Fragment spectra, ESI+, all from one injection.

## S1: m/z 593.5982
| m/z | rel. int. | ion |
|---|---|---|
| 309.3265 | 35 | C20H41N2+ |
| 310.3105 | 100 | C20H40NO+ |
| 327.3367 | 35 | C20H43N2O+ |
| 593.5947 | 8 | C38H77N2O2+ (precursor) |
-> [M+H]+ of C38H76N2O2; probably CCCCCCCCCCCCCCCCCC(=O)NCCNC(=O)CCCCCCCCCCCCCCCCC or a near isomer. (p = 0.75). RT 11.7 min.
Possible structures for C38H76N2O2 [M+H]+ (probability): CCCCCCCCCCCCCCCCCC(=O)NCCNC(=O)CCCCCCCCCCCCCCCCC 0.75; something else 0.25

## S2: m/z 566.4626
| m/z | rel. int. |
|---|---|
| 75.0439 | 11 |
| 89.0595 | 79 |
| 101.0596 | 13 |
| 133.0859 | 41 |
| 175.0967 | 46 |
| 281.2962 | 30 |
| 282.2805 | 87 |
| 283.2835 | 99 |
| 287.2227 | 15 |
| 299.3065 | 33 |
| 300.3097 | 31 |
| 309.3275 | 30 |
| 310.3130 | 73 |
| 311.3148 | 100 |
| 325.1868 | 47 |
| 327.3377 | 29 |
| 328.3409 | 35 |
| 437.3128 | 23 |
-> C30H64NO8+; most likely C30H60O8 as [M+NH4]+. No structure assigned. RT 11.8 min.

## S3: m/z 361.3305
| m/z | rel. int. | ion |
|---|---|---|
| 71.0853 | 91 | C5H11+ |
| 73.0283 | 10 | C3H5O2+ |
| 75.0439 | 29 | C3H7O2+ |
| 89.0595 | 100 |  |
| 91.0539 | 26 | C7H7+ |
| 92.0577 | 11 |  |
| 96.8888 | 6 |  |
| 101.0595 | 97 | C5H9O2+ |
| 104.9168 | 5 |  |
| 119.0701 | 54 | C5H11O3+ |
| 133.1722 | 5 |  |
| 137.0808 | 89 | C5H13O4+ |
| 210.9524 | 5 |  |
| 269.3046 | 9 |  |
-> Tentatively 1-hexadecoxy-3-(2-hydroxyethoxy)propan-2-ol, CCCCCCCCCCCCCCCCOCC(O)COCCO or a related isomer (C21H44O4, [M+H]+). (p = 0.50). RT 11.7 min.
Possible structures for C21H44O4 [M+H]+ (probability): 1-hexadecoxy-3-(2-hydroxyethoxy)propan-2-ol, CCCCCCCCCCCCCCCCOCC(O)COCCO 0.36; 3-(2-hexadecoxyethoxy)propane-1,2-diol, CCCCCCCCCCCCCCCCOCCOCC(O)CO 0.07; something else 0.57

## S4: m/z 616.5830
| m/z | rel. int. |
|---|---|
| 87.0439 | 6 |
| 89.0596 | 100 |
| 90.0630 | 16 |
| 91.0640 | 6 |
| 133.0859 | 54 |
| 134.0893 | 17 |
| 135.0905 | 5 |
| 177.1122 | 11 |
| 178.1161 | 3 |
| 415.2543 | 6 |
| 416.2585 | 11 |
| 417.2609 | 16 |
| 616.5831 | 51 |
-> Small ions: 133.0859 C6H13O3+, 89.0596 C4H9O2+, 87.0439 C4H7O2+. No confident formula. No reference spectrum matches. RT 11.8 min.

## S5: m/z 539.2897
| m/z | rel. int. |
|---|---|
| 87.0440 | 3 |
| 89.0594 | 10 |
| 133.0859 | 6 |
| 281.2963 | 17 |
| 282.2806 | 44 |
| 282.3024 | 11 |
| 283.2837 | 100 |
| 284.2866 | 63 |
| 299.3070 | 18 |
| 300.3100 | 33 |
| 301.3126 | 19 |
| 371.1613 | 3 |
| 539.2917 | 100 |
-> Small ions: 133.0859 C6H13O3+, 89.0594 C4H9O2+. No confident formula. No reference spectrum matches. RT 11.7 min.

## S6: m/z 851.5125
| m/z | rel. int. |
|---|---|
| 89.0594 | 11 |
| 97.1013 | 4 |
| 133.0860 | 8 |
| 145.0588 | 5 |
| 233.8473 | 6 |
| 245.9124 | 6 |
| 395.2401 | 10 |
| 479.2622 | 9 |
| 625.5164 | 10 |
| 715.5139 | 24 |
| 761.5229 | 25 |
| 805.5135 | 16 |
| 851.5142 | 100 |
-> Small ions: 133.0860 C6H13O3+, 97.1013 C7H13+, 89.0594 C4H9O2+. No confident formula. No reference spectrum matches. RT 11.7 min.

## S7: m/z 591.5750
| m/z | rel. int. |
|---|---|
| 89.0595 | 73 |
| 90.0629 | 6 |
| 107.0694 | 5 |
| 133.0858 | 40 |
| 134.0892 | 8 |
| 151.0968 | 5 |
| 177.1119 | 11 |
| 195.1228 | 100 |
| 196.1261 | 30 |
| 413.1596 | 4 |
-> Small ions: 133.0858 C6H13O3+, 89.0595 C4H9O2+. No confident formula. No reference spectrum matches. RT 11.7 min.

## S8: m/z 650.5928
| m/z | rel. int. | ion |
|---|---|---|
| 85.1009 | 6 | C6H13+ |
| 87.0438 | 14 | C4H7O2+ |
| 89.0595 | 100 |  |
| 117.0908 | 22 | C6H13O2+ |
| 130.1727 | 3 |  |
| 133.0858 | 42 |  |
| 151.0962 | 7 | C6H15O4+ |
| 161.1173 | 3 |  |
| 177.1119 | 10 |  |
| 195.1223 | 8 | C8H19O5+ |
| 239.1488 | 6 | C10H23O6+ |
| 283.1762 | 35 |  |
-> Tentative composition C37H80NO7+. (p = 0.57). RT 11.7 min.
Possible structures for C37H76O7 [M+NH4]+ (probability): CCCCCCCCCCCCCCCCCCCCCCCCCOCCOCCOCCOCCOCCOCCO (in silico) 0.21; something else 0.79

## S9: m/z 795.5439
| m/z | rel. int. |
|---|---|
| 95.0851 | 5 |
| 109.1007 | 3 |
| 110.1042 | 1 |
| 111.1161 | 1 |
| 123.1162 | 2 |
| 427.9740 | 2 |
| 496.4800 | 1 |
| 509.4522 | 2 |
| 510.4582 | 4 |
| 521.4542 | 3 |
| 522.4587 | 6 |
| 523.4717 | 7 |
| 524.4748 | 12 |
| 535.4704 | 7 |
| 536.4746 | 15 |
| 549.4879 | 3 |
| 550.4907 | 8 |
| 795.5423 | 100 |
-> Tentative composition C39H80NaO14+. Another ion of the same compound would help confirm this. RT 11.8 min.

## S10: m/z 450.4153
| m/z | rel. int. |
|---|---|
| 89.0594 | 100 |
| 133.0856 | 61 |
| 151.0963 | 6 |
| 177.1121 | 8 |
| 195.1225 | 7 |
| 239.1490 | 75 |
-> Small ions: 151.0963 C6H15O4+, 133.0856 C6H13O3+, 89.0594 C4H9O2+. No confident formula. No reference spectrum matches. RT 11.9 min.

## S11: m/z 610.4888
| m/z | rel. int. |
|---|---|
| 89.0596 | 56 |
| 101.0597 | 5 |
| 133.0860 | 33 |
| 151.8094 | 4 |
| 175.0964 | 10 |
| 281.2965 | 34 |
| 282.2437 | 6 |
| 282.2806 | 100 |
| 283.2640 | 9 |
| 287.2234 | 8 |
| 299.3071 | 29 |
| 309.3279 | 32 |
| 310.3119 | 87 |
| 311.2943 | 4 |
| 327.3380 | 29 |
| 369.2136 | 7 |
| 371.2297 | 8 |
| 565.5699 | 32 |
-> Small ions: 133.0860 C6H13O3+, 101.0597 C5H9O2+, 89.0596 C4H9O2+. No confident formula. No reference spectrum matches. RT 11.7 min.

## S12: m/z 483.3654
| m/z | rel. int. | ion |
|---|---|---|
| 89.0595 | 100 |  |
| 90.0629 | 18 |  |
| 133.0859 | 55 |  |
| 134.0893 | 17 |  |
| 177.1124 | 11 |  |
| 178.1158 | 5 |  |
| 195.1229 | 5 | C8H19O5+ |
| 239.1494 | 3 |  |
| 283.1763 | 41 |  |
| 284.1797 | 38 |  |
| 483.3677 | 13 | C26H52NaO6+ (precursor) |
-> Tentative composition C26H52NaO6+. (p = 0.53). RT 12.0 min.

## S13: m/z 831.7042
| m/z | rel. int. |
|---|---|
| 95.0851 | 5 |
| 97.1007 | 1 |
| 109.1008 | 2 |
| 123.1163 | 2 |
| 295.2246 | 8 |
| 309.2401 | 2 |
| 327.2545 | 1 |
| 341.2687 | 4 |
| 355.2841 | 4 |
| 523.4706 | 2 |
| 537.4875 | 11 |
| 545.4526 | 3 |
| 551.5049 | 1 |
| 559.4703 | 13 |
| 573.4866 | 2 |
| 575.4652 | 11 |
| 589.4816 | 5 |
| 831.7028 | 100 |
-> Small ions: 123.1163 C9H15+, 109.1008 C8H13+, 97.1007 C7H13+, 95.0851 C7H11+. No confident formula. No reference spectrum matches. RT 12.0 min.

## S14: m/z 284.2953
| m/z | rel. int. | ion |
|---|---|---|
| 57.0696 | 14 | C4H9+ |
| 67.0538 | 1 | C5H7+ |
| 69.0695 | 1 | C5H9+ |
| 71.0852 | 3 | C5H11+ |
| 72.0440 | 9 | C3H6NO+ |
| 81.0694 | 1 | C6H9+ |
| 85.1007 | 1 | C6H13+ |
| 88.0755 | 1 | C4H10NO+ |
| 95.0852 | 1 | C7H11+ |
| 100.0754 | 1 |  |
| 102.0910 | 9 | C5H12NO+ |
| 109.1008 | 1 | C8H13+ |
| 114.0910 | 1 | C6H12NO+ |
| 116.1066 | 13 | C6H14NO+ |
| 130.1222 | 5 | C7H16NO+ |
| 144.1380 | 1 | C8H18NO+ |
| 158.1542 | 1 |  |
| 284.2950 | 100 | C18H38NO+ (precursor) |
-> Tentatively N,N-dimethylhexadecanamide, CCCCCCCCCCCCCCCC(=O)N(C)C or a related isomer (C18H37NO, [M+H]+). Class: Fatty Acyls. (p = 0.61). RT 11.8 min.
Possible structures for C18H37NO [M+H]+ (probability): N,N-dimethylhexadecanamide, CCCCCCCCCCCCCCCC(=O)N(C)C 0.61; something else 0.39

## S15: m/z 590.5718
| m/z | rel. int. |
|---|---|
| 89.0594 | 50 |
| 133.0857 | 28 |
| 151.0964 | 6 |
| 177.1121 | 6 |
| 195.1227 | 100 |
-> Small ions: 151.0964 C6H15O4+, 133.0857 C6H13O3+, 89.0594 C4H9O2+. No confident formula. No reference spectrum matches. RT 11.7 min.

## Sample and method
Species: Escherichia coli
Mass spectrometer: Orbitrap ID-X
Run details: method: Orbitrap ID-X LC-MS/MS; extract: butanol
Data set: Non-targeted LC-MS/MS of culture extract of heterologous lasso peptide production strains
